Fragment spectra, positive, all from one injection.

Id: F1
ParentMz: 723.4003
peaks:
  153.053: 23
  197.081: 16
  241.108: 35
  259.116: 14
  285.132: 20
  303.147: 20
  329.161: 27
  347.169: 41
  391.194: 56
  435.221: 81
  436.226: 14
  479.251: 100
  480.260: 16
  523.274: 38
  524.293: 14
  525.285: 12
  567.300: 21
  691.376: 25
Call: Mass differences fit CH4O to 691.376. Formula candidates: C38H59O13+ 0.09. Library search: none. RT = 2.9 min

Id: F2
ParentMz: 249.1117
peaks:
  129.070: 5  # C10H9+ (C4H8O4 lost)
  155.072: 4  # C8H11O3+ (C6H6O lost)
  159.082: 5  # C11H11O+ (C3H6O3 lost)
  161.092: 10
  170.071: 11
  172.051: 8
  173.060: 6  # C11H9O2+ (C3H8O2 lost)
  175.074: 6  # C11H11O2+ (C3H6O2 lost)
  187.055: 3
  187.077: 24  # C12H11O2+ (C2H6O2 lost)
  189.090: 7  # C12H13O2+ (C2H4O2 lost)
  204.074: 10
  206.086: 4
  217.090: 5
  221.113: 5
  222.084: 5
  231.099: 4
  249.112: 100  # C14H17O4+ (precursor)
Call: Best ion formula, uncertain: C14H17O4+. RT = 2.9 min

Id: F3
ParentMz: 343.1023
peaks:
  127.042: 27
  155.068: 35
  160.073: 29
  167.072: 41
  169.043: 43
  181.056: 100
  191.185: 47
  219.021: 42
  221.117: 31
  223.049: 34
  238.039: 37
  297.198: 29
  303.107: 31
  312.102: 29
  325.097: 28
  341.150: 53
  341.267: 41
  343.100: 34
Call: Best ion formula, uncertain: C15H19O9+. A better scan would help confirm this. Much of the strong signal is not assigned to this ion. RT = 2.9 min

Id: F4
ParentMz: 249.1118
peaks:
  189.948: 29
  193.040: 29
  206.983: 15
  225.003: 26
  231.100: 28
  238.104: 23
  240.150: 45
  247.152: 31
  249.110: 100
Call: Best ion formula, uncertain: C14H17O4+. A better scan would help confirm this. Much of the strong signal is not assigned to this ion. RT = 2.9 min

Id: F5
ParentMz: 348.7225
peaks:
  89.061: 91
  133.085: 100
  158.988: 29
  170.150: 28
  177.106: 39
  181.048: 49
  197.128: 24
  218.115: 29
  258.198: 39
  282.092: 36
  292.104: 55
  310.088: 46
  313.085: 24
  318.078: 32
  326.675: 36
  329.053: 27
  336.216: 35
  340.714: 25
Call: Fragments with one fitting formula: 89.061 C4H9O2+. Formula: undetermined. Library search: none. RT = 3.1 min

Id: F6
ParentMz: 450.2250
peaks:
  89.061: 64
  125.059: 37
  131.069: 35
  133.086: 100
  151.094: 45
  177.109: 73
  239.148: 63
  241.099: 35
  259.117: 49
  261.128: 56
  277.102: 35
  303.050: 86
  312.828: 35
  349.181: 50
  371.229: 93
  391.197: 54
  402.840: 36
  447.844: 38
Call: Fragments with one fitting formula: 89.061 C4H9O2+. Formula: undetermined. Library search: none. RT = 3.1 min

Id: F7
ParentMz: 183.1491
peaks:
  97.971: 4
  97.985: 5
  100.078: 5
  113.966: 4
  131.975: 3
  143.996: 6
  148.972: 6
  155.074: 4
  156.138: 100  # C9H18NO+ (HCN lost)
  156.201: 5
  157.140: 5
  157.170: 3
  159.972: 12
  160.196: 2
  162.006: 4
  177.979: 4
  178.979: 5
  183.148: 73  # C10H19N2O+ (precursor)
Call: C10H19N2O+; most likely C10H18N2O as [M+H]+. No structure assigned. A better scan would help confirm this. RT = 3.3 min

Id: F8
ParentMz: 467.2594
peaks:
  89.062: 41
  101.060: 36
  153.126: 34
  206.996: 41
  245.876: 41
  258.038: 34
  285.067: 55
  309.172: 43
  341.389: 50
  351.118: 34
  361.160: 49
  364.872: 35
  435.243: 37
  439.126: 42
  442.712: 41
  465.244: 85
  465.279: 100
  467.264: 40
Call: Best ion formula, uncertain: C20H39N2O10+. This ion alone may not settle the call. RT = 3.9 min

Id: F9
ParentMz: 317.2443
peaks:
  123.113: 1
  149.061: 7  # C9H9O2+ (C7H24N2O2 lost)
  165.093: 4
  179.105: 1
  181.045: 2
  198.186: 100  # C12H24NO+ (C4H9NO3 lost)
  199.189: 17
  215.939: 5
  217.046: 3
  233.244: 1
  241.073: 2
  254.872: 3
  277.039: 2
  281.205: 3
  294.943: 2
  317.244: 98  # C16H33N2O4+ (precursor)
Call: Best ion formula, uncertain: C16H33N2O4+. A better scan would help confirm this. RT = 3.9 min

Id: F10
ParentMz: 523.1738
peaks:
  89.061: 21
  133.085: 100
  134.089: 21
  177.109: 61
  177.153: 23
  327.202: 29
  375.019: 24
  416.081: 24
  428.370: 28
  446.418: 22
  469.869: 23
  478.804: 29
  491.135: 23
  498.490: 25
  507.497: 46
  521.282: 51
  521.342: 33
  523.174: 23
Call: Fragments with one fitting formula: 89.061 C4H9O2+. Formula: undetermined. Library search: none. RT = 3.9 min

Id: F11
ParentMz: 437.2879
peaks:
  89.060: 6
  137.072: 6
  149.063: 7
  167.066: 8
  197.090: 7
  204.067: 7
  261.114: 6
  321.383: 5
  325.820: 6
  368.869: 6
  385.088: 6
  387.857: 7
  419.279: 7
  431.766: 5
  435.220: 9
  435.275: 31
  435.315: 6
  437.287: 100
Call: Mass differences fit H2O to 419.279. Fragments with one fitting formula: 89.060 C4H9O2+. Formula candidates: C20H41N2O8+ 0.16. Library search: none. RT = 4.0 min

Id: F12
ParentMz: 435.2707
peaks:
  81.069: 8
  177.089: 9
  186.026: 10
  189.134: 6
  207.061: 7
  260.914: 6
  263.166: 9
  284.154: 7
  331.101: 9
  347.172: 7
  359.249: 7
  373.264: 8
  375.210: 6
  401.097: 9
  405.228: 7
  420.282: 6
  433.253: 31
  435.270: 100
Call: Formula: undetermined. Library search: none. RT = 4.0 min

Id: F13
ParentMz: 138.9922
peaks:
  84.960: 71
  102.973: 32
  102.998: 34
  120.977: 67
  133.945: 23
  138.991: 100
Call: Probably not a sample metabolite as such: calcium adduct ion, CaCH7O5+. A better scan would help confirm this. RT = 4.1 min

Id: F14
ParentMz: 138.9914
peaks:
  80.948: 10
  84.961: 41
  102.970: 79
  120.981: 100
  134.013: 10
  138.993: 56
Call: Probably not a sample metabolite as such: calcium adduct ion, CaCH7O5+. RT = 4.2 min

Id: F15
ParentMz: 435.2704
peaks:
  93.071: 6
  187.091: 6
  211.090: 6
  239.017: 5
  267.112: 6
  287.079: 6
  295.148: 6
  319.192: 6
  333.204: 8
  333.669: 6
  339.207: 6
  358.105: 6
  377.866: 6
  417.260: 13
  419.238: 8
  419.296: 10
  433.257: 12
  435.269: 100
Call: Mass differences fit H2O to 417.260. Fragments with one fitting formula: 93.071 C7H9+. Formula: undetermined. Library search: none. RT = 4.2 min

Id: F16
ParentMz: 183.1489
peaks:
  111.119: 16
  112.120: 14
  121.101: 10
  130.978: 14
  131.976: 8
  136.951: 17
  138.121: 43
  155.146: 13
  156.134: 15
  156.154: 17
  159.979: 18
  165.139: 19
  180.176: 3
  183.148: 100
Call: Best ion formula, uncertain: C10H19N2O+. A better scan would help confirm this. RT = 4.3 min

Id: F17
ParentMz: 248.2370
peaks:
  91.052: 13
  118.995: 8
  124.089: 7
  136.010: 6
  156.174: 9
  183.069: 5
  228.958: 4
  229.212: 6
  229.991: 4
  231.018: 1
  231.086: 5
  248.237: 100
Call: Composition C17H30N+; not identified further. A better scan would help confirm this. RT = 4.4 min

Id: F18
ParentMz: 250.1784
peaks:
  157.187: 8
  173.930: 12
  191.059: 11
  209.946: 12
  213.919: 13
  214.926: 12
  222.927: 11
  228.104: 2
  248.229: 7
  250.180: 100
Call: Composition C13H25NNaO2+; not identified further. This ion alone may not settle the call. RT = 4.4 min

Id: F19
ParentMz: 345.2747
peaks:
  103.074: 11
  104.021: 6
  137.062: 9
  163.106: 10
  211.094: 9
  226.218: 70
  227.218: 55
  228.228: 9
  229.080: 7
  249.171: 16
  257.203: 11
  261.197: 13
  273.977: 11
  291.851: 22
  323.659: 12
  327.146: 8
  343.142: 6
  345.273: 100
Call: Composition C18H37N2O4+; not identified further. A better scan would help confirm this. RT = 4.6 min

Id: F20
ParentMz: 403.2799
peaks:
  125.094: 9
  189.042: 8
  217.093: 9
  226.216: 100  # C14H28NO+ (C6H11NO5 lost)
  227.233: 11
  230.188: 9
  232.126: 11
  258.045: 7
  270.245: 14  # C16H32NO2+ (C4H7NO4 lost)
  273.099: 8
  277.187: 8
  307.057: 9
  345.158: 8
  348.272: 6  # C18H38NO5+ (C2HNO lost)
  356.943: 9
  373.672: 11
  387.198: 7
  390.010: 9
Call: [M+H]+ of C20H38N2O6; a weak lead is CCCCCCCCCCCC(=O)NCCN(CCOCC(=O)O)CC(=O)O or something close to it. RT = 4.6 min.
Possible structures for C20H38N2O6 [M+H]+ (probability): CCCCCCCCCCCC(=O)NCCN(CCOCC(=O)O)CC(=O)O: 0.56 | other: 0.44

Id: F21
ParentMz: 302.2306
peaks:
  102.055: 14  # C4H8NO2+
  131.104: 2
  134.043: 5  # C4H8NO4+ (C12H24 lost)
  137.059: 3  # C8H9O2+ (C8H23NO2 lost)
  143.104: 2
  179.058: 2
  223.988: 3
  232.059: 2
  232.931: 2
  240.096: 2
  246.886: 2
  256.230: 31  # C15H30NO2+ (CH2O2 lost)
  257.229: 6
  266.122: 2
  284.037: 2
  293.064: 3
  300.325: 1
  302.234: 100  # C16H32NO4+ (precursor)
Call: C16H32NO4+; most likely C16H31NO4 as [M+H]+. No structure assigned. Class: Carboxylic acids and derivatives. A better scan would help confirm this. RT = 4.6 min.
Possible structures for C16H31NO4 [M+H]+ (probability): 2-[carboxymethyl(dodecyl)amino]acetic acid, CCCCCCCCCCCCN(CC(=O)O)CC(=O)O: 0.11 | 2-(undecylamino)pentanedioic acid, CCCCCCCCCCCNC(CCC(=O)O)C(=O)O: 0.04 | other: 0.85

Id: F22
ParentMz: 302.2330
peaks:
  102.055: 18  # C4H8NO2+
  137.057: 4
  156.137: 5
  162.074: 4  # C6H12NO4+ (C10H20 lost)
  223.258: 5
  240.243: 10
  256.226: 41  # C15H30NO2+ (CH2O2 lost)
  257.227: 4
  271.716: 5
  281.894: 5
  290.894: 3
  302.231: 100  # C16H32NO4+ (precursor)
Call: [M+H]+ of C16H31NO4; a weak lead is 2-[carboxymethyl(dodecyl)amino]acetic acid, CCCCCCCCCCCCN(CC(=O)O)CC(=O)O or something close to it. Class: Carboxylic acids and derivatives. RT = 4.7 min.
Possible structures for C16H31NO4 [M+H]+ (probability): 2-[carboxymethyl(dodecyl)amino]acetic acid, CCCCCCCCCCCCN(CC(=O)O)CC(=O)O: 0.59 | other: 0.41

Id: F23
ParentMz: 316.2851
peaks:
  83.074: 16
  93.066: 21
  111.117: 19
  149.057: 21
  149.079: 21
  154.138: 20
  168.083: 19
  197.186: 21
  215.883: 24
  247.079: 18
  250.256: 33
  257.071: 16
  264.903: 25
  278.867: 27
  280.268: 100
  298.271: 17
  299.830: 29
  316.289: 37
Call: Best ion formula, uncertain: C18H38NO3+. Much of the strong signal is not assigned to this ion. RT = 4.8 min

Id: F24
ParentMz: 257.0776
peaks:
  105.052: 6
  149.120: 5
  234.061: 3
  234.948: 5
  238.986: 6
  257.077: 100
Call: Best ion formula, uncertain: C13H14NaO4+. This ion alone may not settle the call. RT = 4.8 min

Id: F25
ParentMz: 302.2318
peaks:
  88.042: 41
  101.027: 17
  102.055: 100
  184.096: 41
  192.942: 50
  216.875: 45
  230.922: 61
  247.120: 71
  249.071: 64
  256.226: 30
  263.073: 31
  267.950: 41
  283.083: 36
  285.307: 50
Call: Composition C16H32NO4+; not identified further. A better scan would help confirm this. RT = 5.0 min

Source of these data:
Sample origin: Homo sapiens
Mass spectrometer: maXis
This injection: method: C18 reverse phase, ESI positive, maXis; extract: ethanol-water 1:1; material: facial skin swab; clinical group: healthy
Title: Shiseido skin samples
Keywords: skin, beauty products
Accession: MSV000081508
